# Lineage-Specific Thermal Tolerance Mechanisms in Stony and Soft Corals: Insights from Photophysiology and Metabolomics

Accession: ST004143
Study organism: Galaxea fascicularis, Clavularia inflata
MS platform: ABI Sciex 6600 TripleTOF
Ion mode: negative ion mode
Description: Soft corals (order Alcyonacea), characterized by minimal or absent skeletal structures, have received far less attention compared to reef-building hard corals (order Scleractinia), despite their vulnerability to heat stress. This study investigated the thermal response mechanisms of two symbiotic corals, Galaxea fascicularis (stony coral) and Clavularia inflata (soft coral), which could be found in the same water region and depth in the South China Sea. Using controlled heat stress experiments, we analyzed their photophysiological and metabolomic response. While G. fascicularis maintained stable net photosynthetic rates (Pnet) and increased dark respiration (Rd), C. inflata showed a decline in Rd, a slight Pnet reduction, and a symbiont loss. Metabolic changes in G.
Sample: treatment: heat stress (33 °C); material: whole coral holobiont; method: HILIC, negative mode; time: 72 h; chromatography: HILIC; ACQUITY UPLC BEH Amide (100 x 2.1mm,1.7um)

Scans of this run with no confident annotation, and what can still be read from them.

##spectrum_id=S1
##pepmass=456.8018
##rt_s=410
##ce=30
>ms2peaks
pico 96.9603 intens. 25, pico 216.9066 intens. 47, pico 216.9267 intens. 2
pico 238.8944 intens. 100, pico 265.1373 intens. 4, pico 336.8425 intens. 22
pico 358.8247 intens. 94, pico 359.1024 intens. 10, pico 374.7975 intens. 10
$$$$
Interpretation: Likely inorganic or metal-containing ion. A better scan would help confirm this. Estimated probability 0.76.

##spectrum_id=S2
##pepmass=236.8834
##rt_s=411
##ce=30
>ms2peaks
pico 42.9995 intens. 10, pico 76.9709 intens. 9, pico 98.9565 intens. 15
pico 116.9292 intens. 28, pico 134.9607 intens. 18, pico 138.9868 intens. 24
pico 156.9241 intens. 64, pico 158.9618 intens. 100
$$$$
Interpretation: Ion formula probably CHO8S3-. This ion alone may not settle the call. Much of the strong signal is not assigned to this ion.

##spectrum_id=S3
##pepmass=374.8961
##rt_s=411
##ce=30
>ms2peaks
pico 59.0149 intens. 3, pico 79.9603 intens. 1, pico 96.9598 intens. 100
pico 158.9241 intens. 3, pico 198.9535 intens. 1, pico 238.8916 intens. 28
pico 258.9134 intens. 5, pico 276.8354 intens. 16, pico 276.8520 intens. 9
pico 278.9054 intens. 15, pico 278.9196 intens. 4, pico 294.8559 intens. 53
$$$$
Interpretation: Likely inorganic or metal-containing ion. Estimated probability 0.80. The spectrum may be mixed.

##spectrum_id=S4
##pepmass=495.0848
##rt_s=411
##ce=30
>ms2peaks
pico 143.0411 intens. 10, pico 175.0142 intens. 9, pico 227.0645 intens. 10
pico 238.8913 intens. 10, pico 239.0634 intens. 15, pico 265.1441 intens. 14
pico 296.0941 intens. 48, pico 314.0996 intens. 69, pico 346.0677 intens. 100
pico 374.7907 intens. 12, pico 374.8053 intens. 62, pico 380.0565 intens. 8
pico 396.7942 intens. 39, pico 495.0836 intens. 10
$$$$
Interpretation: C16H23N4O10S2-; most likely C16H24N4O10S2 as [M-H]-. No structure assigned. A better scan would help confirm this. Estimated probability 0.78.
Chance of each structure for C16H24N4O10S2 [M-H]-: CC(=O)NC(CCC(=O)NC(CSSCC(NC=O)C(=O)O)C(=O)NCC(=O)O)C(=O)O (in silico) 0.12 | none of these 0.88

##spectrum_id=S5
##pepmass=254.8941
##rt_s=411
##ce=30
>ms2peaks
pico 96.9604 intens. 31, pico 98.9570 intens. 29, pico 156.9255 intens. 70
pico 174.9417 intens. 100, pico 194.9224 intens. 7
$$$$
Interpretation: Likely inorganic or metal-containing ion. Estimated probability 0.80.

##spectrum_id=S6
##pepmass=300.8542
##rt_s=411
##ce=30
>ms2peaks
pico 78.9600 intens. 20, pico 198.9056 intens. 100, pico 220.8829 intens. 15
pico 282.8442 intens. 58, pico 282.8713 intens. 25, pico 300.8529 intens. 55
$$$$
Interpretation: Likely inorganic or metal-containing ion. A better scan would help confirm this. Estimated probability 0.73.

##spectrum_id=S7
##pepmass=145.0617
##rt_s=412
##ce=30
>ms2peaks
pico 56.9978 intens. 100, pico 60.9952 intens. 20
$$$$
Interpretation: Ion formula probably C5H9N2O3-. Estimated probability 0.54.
Peak assignments: m/z 56.9978 C2HO2- loss of C3H8N2O

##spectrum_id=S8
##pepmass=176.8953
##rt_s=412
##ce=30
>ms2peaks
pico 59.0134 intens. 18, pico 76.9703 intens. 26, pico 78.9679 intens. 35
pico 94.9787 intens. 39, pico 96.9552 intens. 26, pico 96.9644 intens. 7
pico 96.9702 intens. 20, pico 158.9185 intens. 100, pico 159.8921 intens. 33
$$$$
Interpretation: Likely inorganic or metal-containing ion. Estimated probability 0.80. The spectrum may be mixed.
